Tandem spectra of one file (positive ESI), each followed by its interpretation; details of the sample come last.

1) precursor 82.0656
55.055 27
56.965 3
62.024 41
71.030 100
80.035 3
By mass alone: 55.055 C4H7+. Formula: undetermined. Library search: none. The spectrum may be mixed. RT 0.0 min. Collision energy 40.

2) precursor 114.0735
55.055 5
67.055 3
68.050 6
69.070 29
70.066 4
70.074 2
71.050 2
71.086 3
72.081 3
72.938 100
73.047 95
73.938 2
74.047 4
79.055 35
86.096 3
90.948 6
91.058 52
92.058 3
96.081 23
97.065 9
Formula: undetermined. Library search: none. The spectrum may be mixed. RT 0.0 min. Collision energy 40.

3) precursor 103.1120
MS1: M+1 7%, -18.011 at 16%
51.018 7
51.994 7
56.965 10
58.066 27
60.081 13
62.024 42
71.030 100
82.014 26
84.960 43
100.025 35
By mass alone: 60.081 C3H10N+, 58.066 C3H8N+. Formula: undetermined. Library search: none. RT 0.0 min. Collision energy 40.

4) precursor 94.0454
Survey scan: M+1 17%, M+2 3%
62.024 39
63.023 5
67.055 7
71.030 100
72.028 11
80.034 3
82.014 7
Formula: undetermined. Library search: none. RT 0.0 min. Collision energy 40.

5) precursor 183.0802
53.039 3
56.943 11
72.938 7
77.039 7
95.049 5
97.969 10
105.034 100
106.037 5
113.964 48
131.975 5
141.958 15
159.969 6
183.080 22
[M+H]+ of C13H10O; a weak lead is Benzophenone, O=C(c1ccccc1)c1ccccc1 or something close to it. Likely class: Benzene and substituted derivatives. (p = 0.68) The spectrum may be mixed. RT 0.0 min. Collision energy 40.
Structure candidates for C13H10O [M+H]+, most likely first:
  Benzophenone, O=C(c1ccccc1)c1ccccc1: 0.48
  not listed: 0.52
Annotated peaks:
  77.039 C6H5+
  95.049 C6H7O+
  105.034 C7H5O+
  183.080 precursor

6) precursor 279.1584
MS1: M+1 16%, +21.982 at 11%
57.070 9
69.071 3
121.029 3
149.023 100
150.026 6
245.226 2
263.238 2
Ion C16H23O4+, likely [M+H]+ of C16H22O4; structure open. Likely class: Benzene and substituted derivatives. (p = 1.00). RT 0.1 min. Collision energy 40.
Structure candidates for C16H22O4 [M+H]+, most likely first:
  Dibutyl phthalate, CCCCOC(=O)c1ccccc1C(=O)OCCCC: 0.30
  Diisobutyl phthalate, CC(C)COC(=O)c1ccccc1C(=O)OCC(C)C: 0.08
  not listed: 0.62
Annotated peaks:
  57.070 C4H9+
  149.023 C8H5O3+

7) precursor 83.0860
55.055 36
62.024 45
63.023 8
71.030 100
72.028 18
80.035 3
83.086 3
Mass differences fit C2H4 to 55.055. By mass alone: 55.055 C4H7+. Formula: undetermined. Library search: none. The spectrum may be mixed. RT 0.1 min. Collision energy 40.

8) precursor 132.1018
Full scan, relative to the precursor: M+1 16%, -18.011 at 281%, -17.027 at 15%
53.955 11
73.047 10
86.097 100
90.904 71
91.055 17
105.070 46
Ion C6H14NO2+, likely [M+H]+ of C6H13NO2; structure open. Some main peaks are unassigned, so the spectrum may be mixed. RT 0.1 min. Collision energy 40.

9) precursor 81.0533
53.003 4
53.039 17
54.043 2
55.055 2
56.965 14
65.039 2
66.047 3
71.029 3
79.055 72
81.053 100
Formula: undetermined. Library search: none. The spectrum may be mixed. RT 0.1 min. Collision energy 40.

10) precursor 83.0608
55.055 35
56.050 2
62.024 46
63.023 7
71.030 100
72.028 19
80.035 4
By mass alone: 55.055 C4H7+. Formula: undetermined. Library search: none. The spectrum may be mixed. RT 0.1 min. Collision energy 40.

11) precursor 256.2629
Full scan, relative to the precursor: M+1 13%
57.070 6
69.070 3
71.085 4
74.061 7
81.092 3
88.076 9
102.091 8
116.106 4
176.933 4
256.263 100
[M+H]+ of C16H33NO; probably Palmitamide, CCCCCCCCCCCCCCCC(N)=O or a near isomer. Likely class: Fatty Acyls. (p = 0.84). RT 0.1 min. Collision energy 40.
Structure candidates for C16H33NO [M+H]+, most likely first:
  Palmitamide, CCCCCCCCCCCCCCCC(N)=O: 0.84
  not listed: 0.16
Annotated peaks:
  57.070 C4H9+
  69.070 C5H9+
  71.085 C5H11+
  74.061 C3H8NO+
  88.076 C4H10NO+
  102.091 C5H12NO+
  116.106 C6H14NO+
  256.263 precursor

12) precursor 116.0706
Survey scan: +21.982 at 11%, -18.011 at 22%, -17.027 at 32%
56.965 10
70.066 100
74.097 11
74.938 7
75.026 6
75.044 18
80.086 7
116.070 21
[M+H]+ of C5H9NO2; probably Proline, O=C(O)C1CCCN1 or a near isomer. Likely class: Carboxylic acids and derivatives. (p = 0.77). RT 0.1 min. Collision energy 40.
Structure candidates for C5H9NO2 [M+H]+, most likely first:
  Proline, O=C(O)C1CCCN1: 0.39
  2-(prop-1-enylamino)acetic acid, CC=CNCC(=O)O: 0.03
  not listed: 0.58
Annotated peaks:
  70.066 C4H8N+
  75.044 C3H7O2+
  116.070 precursor

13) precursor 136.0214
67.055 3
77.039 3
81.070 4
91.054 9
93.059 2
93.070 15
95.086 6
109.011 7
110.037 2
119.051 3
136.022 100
Ion formula probably C7H6NS+. This spectrum alone may not be enough to confirm it. The spectrum may be mixed. RT 0.1 min. Collision energy 40.

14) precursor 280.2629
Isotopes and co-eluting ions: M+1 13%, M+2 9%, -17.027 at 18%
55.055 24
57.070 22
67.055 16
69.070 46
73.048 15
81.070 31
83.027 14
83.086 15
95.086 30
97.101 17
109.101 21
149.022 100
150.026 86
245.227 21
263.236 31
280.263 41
Composition C18H34NO+; not identified further. RT 0.1 min. Collision energy 40.

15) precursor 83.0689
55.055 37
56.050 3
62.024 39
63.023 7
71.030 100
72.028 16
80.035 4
Formula: undetermined. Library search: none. The spectrum may be mixed. RT 0.1 min. Collision energy 40.

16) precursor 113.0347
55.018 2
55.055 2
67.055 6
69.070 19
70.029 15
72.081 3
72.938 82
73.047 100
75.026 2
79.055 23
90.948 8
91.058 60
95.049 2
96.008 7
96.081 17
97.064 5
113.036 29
Ion formula probably C4H5N2O2+. Some main peaks are unassigned, so the spectrum may be mixed. The spectrum may be mixed. RT 0.1 min. Collision energy 40.

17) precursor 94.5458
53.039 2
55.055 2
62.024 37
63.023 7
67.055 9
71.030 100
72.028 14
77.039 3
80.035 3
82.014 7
Formula: undetermined. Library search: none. The spectrum may be mixed. RT 0.1 min. Collision energy 40.

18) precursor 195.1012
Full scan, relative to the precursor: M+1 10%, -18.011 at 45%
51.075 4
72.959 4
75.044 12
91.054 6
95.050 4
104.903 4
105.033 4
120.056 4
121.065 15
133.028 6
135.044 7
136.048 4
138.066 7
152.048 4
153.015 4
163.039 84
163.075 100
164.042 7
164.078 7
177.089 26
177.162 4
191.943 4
Ion C11H15O3+, likely [M+H]+ of C11H14O3; structure open. (p = 0.85). RT 0.1 min. Collision energy 40.
Structure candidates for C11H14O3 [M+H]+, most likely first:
  3,3-dimethoxy-1-phenylpropan-1-one, COC(CC(=O)c1ccccc1)OC: 0.11
  1-[3-(dimethoxymethyl)phenyl]ethanone, COC(OC)c1cccc(C(C)=O)c1: 0.05
  1-[4-(dimethoxymethyl)phenyl]ethanone, COC(OC)c1ccc(C(C)=O)cc1: 0.03
  not listed: 0.81
Annotated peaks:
  75.044 C3H7O2+
  91.054 C7H7+
  95.050 C6H7O+
  121.065 C8H9O+
  133.028 C8H5O2+
  135.044 C8H7O2+
  163.075 C10H11O2+

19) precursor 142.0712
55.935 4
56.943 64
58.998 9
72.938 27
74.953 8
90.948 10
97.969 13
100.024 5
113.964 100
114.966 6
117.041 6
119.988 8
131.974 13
Reads as inorganic or metal-containing ion. (p = 0.80) The spectrum may be mixed. RT 0.1 min. Collision energy 40.

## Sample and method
Source: Homo sapiens
Instrument: Thermo Q Exactive HF-X Orbitrap
Run details: genotype: ESRP1 knockdown (shRNA); material: gastric cancer cells; strain: SNU-668 Erastin-resistant; method: positive ion mode; chromatography: Reversed phase; ACQUITY UPLC HSS T3 (100 x 2.1 mm, 1.8 µm); sample source: siESRP1_6
Dataset: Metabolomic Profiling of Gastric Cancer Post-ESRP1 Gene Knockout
